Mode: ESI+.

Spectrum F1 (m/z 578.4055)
strong (>30%): 578.405 [C33H56NO7+ precursor]
medium (5-30%): 255.211 [C19H27+] 560.395 [C33H54NO6+ loss of H2O]
weak (<5%): 114.092 [C6H12NO+] 124.113 [C8H14N+] 126.128 [C8H16N+] 147.117 [C11H15+] 159.118 [C12H15+] 161.133 [C12H17+] 256.215 273.222 [C19H29O+] 435.274 [C25H39O6+] 436.277 561.397
ID: [M+H]+ of C33H55NO7; probably CC1CCC2(NC1)OC1CC3C4CCC5CC(OC6OC(CO)C(O)C(O)C6O)CCC5(C)C4CCC3(C)C1C2C or a near isomer. RT 272 s.
Possible structures for C33H55NO7 [M+H]+ (probability): CC1CCC2(NC1)OC1CC3C4CCC5CC(OC6OC(CO)C(O)C(O)C6O)CCC5(C)C4CCC3(C)C1C2C 71%; not listed 29%

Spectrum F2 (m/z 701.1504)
strong (>30%): 163.040 [C9H7O3+] 377.085 [C16H18NaO9+] 521.105 [C25H22NaO11+] 539.119 540.117 701.148 [C34H30NaO15+ precursor]
medium (5-30%): 164.045 185.022 [C9H6NaO3+] 341.063 359.074 [C16H16NaO8+] 378.092 499.128 [C25H23O11+] 522.113 644.006
ID: Tentatively 3,4,5-tricaffeoylquinic acid, O=C(C=Cc1ccc(O)c(O)c1)OC1CC(O)(C(=O)O)CC(OC(=O)C=Cc2ccc(O)c(O)c2)C1OC(=O)C=Cc1ccc(O)c(O)c1 (C34H30O15, [M+Na]+). RT 276 s.
Possible structures for C34H30O15 [M+Na]+ (probability): 3,4,5-tricaffeoylquinic acid, O=C(C=Cc1ccc(O)c(O)c1)OC1CC(O)(C(=O)O)CC(OC(=O)C=Cc2ccc(O)c(O)c2)C1OC(=O)C=Cc1ccc(O)c(O)c1 52%; 1,3,5-Tricaffeoylquinic acid, O=C(C=Cc1ccc(O)c(O)c1)OC1CC(OC(=O)C=Cc2ccc(O)c(O)c2)(C(=O)O)CC(OC(=O)C=Cc2ccc(O)c(O)c2)C1O 11%; O=C(C=Cc1ccc(O)c(O)c1)OC1CC(OC(=O)C=Cc2ccc(O)c(O)c2)(C(=O)O)CC(O)C1OC(=O)C=Cc1ccc(O)c(O)c1 5%; O=C(C=Cc1ccc(O)c(O)c1)OC1CCC(O)(C(=O)O)C(OC(=O)C=Cc2ccc(O)c(O)c2)C1OC(=O)C=Cc1ccc(O)c(O)c1 5%; not listed 27%

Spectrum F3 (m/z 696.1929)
strong (>30%): 163.039 [C9H7O3+]
medium (5-30%): 135.044 [C8H7O2+] 145.029 [C9H5O2+] 164.043 377.083 [C25H13O4+] 521.113 539.115 693.302
weak (<5%): 185.022 499.127 [C25H23O11+]
ID: [M+NH4]+ of C34H30O15; probably 3,4,5-tricaffeoylquinic acid, O=C(C=Cc1ccc(O)c(O)c1)OC1CC(O)(C(=O)O)CC(OC(=O)C=Cc2ccc(O)c(O)c2)C1OC(=O)C=Cc1ccc(O)c(O)c1 or a near isomer. RT 277 s.
Possible structures for C34H30O15 [M+NH4]+ (probability): 3,4,5-tricaffeoylquinic acid, O=C(C=Cc1ccc(O)c(O)c1)OC1CC(O)(C(=O)O)CC(OC(=O)C=Cc2ccc(O)c(O)c2)C1OC(=O)C=Cc1ccc(O)c(O)c1 24%; 1,3,5-Tricaffeoylquinic acid, O=C(C=Cc1ccc(O)c(O)c1)OC1CC(OC(=O)C=Cc2ccc(O)c(O)c2)(C(=O)O)CC(OC(=O)C=Cc2ccc(O)c(O)c2)C1O 14%; O=C(C=Cc1ccc(O)c(O)c1)OC1CCC(O)(C(=O)O)C(OC(=O)C=Cc2ccc(O)c(O)c2)C1OC(=O)C=Cc1ccc(O)c(O)c1 12%; O=C(C=Cc1ccc(O)c(O)c1)OC1CC(O)(C(=O)O)CC(OC(=O)C=Cc2ccc(O)c(O)c2)C1C(=O)OC=Cc1ccc(O)c(O)c1 10%; O=C(C=Cc1ccc(O)c(O)c1)OC1CC(OC(=O)C=Cc2ccc(O)c(O)c2)(C(=O)O)CC(O)C1OC(=O)C=Cc1ccc(O)c(O)c1 4%; not listed 36%

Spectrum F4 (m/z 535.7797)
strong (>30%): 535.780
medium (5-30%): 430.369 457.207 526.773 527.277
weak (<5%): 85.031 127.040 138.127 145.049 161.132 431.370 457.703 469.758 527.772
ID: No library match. No confident formula. Small ions: 161.132 C12H17+, 127.040 C6H7O3+. RT 283 s.

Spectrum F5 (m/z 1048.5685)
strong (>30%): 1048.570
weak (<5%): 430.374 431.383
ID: Best ion formula, uncertain: C51H86NO21+. A better scan would help confirm this. RT 283 s.

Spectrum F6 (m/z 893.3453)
strong (>30%): 613.266 614.268 645.287
medium (5-30%): 337.121 448.185 460.188 [C26H26N3O5+] 490.197 [C27H28N3O6+] 491.200 492.213 [C27H30N3O6+] 522.226 [C28H32N3O7+] 523.230 615.277 646.298 [C32H44N3O11+] 861.323 [C43H49N4O15+ loss of CH4O]
ID: Likely formula C44H52N4O16 ([M+H]+, ion C44H53N4O16+). RT 291 s.
Possible structures for C44H52N4O16 [M+H]+ (probability): C=CC1=C(C)C(Cc2[nH]c(C3c4[nH]c(Cc5[nH]c(C=O)c(C)c5CCOC5OC(COC(=O)CC(=O)O)C(O)C(O)C5O)c(C)c4C(=O)C3C(=O)OC)c(CCC(=O)O)c2C)NC1=O (in silico) 15%; not listed 85%

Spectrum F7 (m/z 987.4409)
strong (>30%): 987.443 [C45H72NaO22+ precursor]
weak (<5%): 163.060 [C6H11O5+] 164.063 [C13H8+•] 273.224 295.103 [C11H19O9+] 325.114 [C12H21O10+] 348.271 502.210 984.428
ID: Likely formula C45H72O22 ([M+Na]+, ion C45H72NaO22+). This ion alone may not settle the call. RT 297 s.

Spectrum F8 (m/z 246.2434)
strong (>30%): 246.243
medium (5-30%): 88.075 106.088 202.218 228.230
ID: Ion formula C14H32NO2+; adduct and structure open. A better scan would help confirm this. RT 302 s.

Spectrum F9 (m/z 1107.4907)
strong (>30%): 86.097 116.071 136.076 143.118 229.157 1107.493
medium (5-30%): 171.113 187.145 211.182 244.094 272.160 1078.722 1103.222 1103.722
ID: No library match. No confident formula. Small ions: 136.076 C8H10NO+, 116.071 C5H10NO2+, 86.097 C5H12N+. RT 319 s.

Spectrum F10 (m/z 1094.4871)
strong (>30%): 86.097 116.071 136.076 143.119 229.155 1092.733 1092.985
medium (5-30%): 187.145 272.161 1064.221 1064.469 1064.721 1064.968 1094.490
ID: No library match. No confident formula. Small ions: 143.119 C7H15N2O+, 136.076 C8H10NO+, 116.071 C5H10NO2+, 86.097 C5H12N+. RT 319 s.

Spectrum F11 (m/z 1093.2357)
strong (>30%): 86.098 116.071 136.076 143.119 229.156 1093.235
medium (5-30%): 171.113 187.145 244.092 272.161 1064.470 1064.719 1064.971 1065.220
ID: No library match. No confident formula. Small ions: 143.119 C7H15N2O+, 136.076 C8H10NO+, 116.071 C5H10NO2+, 86.098 C5H12N+. RT 320 s.

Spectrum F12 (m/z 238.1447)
strong (>30%): 178.123 [C11H16NO+ loss of C2H4O2]
medium (5-30%): 108.083 136.113 [C9H14N+] 137.096 [C9H13O+] 148.076 [C9H10NO+ loss of C4H10O2] 150.126 179.128 238.145 [C13H20NO3+ precursor]
weak (<5%): 109.064 121.090
ID: Likely formula C13H19NO3 ([M+H]+, ion C13H20NO3+). RT 323 s.

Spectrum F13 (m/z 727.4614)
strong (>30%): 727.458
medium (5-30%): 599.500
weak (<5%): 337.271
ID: Ion formula C37H68NaO12+; adduct and structure open. This ion alone may not settle the call. RT 452 s.

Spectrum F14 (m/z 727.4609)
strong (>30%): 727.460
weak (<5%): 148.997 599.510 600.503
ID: Best ion formula, uncertain: C37H68NaO12+. This ion alone may not settle the call. RT 453 s.

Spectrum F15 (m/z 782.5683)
strong (>30%): 184.074 [C5H15NO4P+]
medium (5-30%): 146.983 597.477 780.542
ID: Best ion formula, uncertain: C44H81NO8P+. RT 492 s.

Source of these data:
Source given for the study: food metagenome
Instrument: maXis
Preparation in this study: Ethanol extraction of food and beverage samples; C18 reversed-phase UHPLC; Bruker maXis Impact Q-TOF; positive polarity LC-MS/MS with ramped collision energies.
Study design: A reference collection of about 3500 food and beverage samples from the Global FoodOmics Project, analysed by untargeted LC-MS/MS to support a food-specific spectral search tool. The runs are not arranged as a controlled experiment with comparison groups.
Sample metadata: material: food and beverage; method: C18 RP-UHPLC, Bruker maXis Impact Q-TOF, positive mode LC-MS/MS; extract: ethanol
Project: Global Foodomics dataset 3500
Keywords: food
Accession: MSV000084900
